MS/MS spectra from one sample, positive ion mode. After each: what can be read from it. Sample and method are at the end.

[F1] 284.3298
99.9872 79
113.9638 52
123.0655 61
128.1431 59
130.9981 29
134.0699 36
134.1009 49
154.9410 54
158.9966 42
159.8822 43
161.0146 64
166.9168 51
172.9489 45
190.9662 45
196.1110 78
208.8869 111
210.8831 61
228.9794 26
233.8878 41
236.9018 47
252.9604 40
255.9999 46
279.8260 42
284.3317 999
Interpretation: Ion formula probably C19H42N+. This scan alone may not settle the call. Elutes at 6.2 min.

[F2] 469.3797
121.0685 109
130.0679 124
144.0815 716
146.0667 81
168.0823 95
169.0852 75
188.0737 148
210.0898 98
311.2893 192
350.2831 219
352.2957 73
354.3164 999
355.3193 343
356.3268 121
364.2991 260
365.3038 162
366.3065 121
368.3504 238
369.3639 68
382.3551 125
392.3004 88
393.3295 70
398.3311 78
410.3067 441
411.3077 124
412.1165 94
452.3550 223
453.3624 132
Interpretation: Ion formula probably C30H49N2O2+. Elutes at 6.5 min.
Assigned peaks: 144.0815 C10H10N+ | 350.2831 C25H36N+ | 354.3164 C25H40N+ | 364.2991 C26H38N+ | 393.3295 C27H41N2+ | 410.3067 C27H40NO2+ | 452.3550 C30H46NO2+ | 453.3624 C30H47NO2+•

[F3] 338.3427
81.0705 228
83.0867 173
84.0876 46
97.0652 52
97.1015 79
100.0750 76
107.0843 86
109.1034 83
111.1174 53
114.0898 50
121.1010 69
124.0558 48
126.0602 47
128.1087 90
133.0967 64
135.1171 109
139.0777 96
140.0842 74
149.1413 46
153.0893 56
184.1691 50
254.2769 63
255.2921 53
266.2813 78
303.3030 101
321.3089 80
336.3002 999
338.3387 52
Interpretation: The ion is C22H44NO+. This scan alone may not settle the call. Some main peaks are unassigned, so the spectrum may be mixed. Elutes at 6.3 min.

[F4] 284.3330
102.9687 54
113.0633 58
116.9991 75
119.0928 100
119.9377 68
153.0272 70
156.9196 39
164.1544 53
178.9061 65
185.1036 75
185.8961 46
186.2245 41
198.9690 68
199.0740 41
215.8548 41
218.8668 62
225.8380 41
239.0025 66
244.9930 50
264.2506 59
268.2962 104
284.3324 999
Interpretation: Ion formula probably C19H42N+. This scan alone may not settle the call. Elutes at 6.2 min.

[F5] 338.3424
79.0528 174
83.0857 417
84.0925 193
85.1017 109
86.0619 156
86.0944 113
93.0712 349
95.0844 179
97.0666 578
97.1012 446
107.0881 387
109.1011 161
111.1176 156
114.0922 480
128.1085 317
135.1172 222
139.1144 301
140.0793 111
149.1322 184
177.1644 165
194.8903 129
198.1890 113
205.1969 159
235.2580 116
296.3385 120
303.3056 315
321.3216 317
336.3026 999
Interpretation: The ion is C22H44NO+. Some main peaks are unassigned, so the spectrum may be mixed. Elutes at 6.3 min.

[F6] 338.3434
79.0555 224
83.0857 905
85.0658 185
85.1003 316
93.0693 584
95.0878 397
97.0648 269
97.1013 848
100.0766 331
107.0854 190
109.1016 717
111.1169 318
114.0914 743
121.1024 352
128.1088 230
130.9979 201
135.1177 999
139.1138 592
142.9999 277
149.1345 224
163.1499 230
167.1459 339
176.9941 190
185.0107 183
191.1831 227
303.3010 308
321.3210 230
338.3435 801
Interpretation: C22H44NO+; most likely C22H43NO as [M+H]+. No structure assigned. Elutes at 6.9 min.

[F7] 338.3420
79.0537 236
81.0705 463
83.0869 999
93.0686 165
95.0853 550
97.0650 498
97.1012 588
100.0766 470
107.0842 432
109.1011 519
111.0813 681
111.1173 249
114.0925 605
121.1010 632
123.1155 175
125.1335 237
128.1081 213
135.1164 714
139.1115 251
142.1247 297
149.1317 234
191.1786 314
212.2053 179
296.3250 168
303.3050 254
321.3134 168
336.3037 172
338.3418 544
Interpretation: The ion is C22H44NO+. Class: Fatty Acyls. Elutes at 6.4 min.
Assigned peaks: 79.0537 C6H7+ | 81.0705 C6H9+ | 95.0853 C7H11+ | 97.0650 C6H9O+ | 97.1012 C7H13+ | 100.0766 C5H10NO+ | 109.1011 C8H13+ | 111.0813 C7H11O+ | 111.1173 C8H15+ | 114.0925 C6H12NO+ | 121.1010 C9H13+ | 125.1335 C9H17+ | 128.1081 C7H14NO+ | 135.1164 C10H15+ | 139.1115 C9H15O+ | 303.3050 C22H39+ | 338.3418 C22H44NO+ (precursor)

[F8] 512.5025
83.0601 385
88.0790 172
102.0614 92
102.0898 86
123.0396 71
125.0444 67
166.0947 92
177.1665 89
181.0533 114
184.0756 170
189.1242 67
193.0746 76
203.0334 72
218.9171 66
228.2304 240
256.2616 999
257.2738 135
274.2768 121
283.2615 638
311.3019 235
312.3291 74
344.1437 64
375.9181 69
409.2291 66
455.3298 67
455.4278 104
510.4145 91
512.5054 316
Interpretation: Ion formula probably C32H66NO3+. Elutes at 6.8 min.

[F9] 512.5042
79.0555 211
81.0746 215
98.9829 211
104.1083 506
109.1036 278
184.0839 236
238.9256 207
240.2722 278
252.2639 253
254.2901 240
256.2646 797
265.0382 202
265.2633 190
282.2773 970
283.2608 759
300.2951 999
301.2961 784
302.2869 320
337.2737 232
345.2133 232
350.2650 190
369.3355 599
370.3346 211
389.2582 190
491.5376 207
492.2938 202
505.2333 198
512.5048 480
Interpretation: Ion formula probably C32H66NO3+. Some main peaks are unassigned, so the spectrum may be mixed. Elutes at 6.9 min.

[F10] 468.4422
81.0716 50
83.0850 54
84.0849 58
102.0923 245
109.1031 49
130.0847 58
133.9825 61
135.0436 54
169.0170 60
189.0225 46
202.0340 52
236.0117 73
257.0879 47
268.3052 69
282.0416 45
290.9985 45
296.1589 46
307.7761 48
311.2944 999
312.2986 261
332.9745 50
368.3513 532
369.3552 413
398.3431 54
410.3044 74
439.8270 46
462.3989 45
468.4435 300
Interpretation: Ion formula probably C29H58NO3+. Elutes at 6.5 min.
Assigned peaks: 83.0850 C6H11+ | 102.0923 C5H12NO+ | 311.2944 C20H39O2+ | 368.3513 C23H46NO2+ | 468.4435 C29H58NO3+ (precursor)

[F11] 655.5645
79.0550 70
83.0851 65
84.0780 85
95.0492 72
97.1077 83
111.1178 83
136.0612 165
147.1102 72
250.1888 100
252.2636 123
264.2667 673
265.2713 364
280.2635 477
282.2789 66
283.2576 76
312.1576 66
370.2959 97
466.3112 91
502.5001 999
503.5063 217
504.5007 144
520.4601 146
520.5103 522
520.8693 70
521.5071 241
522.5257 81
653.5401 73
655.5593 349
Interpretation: By mass alone: 111.1178 C8H15+, 83.0851 C6H11+, 79.0550 C6H7+. No formula scored well. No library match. Elutes at 6.9 min.

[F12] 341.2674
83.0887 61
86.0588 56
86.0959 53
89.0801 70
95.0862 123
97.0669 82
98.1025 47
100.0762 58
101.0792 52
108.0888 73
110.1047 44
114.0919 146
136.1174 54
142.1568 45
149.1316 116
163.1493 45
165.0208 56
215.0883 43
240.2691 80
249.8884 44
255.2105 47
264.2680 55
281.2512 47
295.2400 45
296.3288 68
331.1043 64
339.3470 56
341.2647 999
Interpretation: By mass alone: 114.0919 C6H12NO+, 100.0762 C5H10NO+, 95.0862 C7H11+, 86.0959 C5H12N+. No formula scored well. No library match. Elutes at 6.7 min.

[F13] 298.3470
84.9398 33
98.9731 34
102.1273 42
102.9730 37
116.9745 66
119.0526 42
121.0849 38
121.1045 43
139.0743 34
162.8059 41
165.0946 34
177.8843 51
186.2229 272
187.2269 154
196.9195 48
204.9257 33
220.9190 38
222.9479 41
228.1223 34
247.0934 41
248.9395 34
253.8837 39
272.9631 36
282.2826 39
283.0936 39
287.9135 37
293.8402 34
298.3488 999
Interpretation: The ion is C20H44N+. Elutes at 5.8 min.

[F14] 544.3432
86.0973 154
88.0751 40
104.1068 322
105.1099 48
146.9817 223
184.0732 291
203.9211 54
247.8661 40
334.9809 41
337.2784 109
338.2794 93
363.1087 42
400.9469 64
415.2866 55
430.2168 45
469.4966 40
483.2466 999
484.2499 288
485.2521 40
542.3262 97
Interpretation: Ion formula probably C28H51NO7P+. Some main peaks are unassigned, so the spectrum may be mixed. Elutes at 6.1 min.

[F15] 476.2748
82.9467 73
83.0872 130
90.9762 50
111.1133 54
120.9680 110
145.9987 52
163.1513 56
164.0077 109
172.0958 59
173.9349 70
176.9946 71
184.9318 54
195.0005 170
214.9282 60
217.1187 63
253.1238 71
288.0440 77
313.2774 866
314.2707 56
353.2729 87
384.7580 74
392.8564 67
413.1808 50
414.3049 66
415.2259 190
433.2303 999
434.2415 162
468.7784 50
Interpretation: The ion is C21H44NNaO7P+. This scan alone may not settle the call. Elutes at 6.2 min.

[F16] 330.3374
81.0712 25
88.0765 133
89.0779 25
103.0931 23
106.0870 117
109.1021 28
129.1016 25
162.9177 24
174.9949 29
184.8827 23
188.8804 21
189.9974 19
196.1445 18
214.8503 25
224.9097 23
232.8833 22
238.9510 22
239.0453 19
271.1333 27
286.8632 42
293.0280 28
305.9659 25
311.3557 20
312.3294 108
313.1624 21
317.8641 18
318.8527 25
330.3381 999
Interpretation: The ion is C20H44NO2+. Elutes at 5.8 min.

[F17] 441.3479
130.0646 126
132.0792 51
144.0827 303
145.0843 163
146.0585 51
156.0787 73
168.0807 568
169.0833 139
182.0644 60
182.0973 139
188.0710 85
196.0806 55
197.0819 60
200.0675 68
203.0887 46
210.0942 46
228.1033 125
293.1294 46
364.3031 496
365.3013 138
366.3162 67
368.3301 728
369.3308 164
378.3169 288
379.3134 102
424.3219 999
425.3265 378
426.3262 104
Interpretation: Ion formula probably C28H45N2O2+. Elutes at 6.5 min.
Assigned peaks: 130.0646 C9H8N+ | 168.0807 C12H10N+ | 182.0973 C13H12N+ | 188.0710 C11H10NO2+ | 228.1033 C14H14NO2+ | 366.3162 C26H40N+ | 368.3301 C26H42N+ | 378.3169 C27H40N+ | 379.3134 C26H39N2+ | 424.3219 C28H42NO2+

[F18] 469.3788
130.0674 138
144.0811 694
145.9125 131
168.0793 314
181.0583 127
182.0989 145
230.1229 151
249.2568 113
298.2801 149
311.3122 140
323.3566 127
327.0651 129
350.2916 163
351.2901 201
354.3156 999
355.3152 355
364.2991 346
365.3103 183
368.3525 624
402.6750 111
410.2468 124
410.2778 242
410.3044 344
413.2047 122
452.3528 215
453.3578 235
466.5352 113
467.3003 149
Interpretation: Precursor loses NH3 to 452.3528, C3H9N to 410.3044. By mass alone: 144.0811 C10H10N+. No formula scored well. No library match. Elutes at 6.4 min.

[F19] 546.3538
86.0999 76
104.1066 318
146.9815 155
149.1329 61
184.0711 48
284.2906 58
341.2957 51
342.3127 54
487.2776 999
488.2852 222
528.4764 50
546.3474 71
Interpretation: The ion is C26H54NNaO7P+. This scan alone may not settle the call. Elutes at 6.6 min.

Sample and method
Source given for the study: multiple bacteria species
MS platform: maXis
Medium: fecal culture medium with bile salts
Method: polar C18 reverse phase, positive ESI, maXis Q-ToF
Material: bacterial culture
Time: 72 h anaerobic incubation
Extract: methanol
Strain: Acidaminococcus sp. D21
Data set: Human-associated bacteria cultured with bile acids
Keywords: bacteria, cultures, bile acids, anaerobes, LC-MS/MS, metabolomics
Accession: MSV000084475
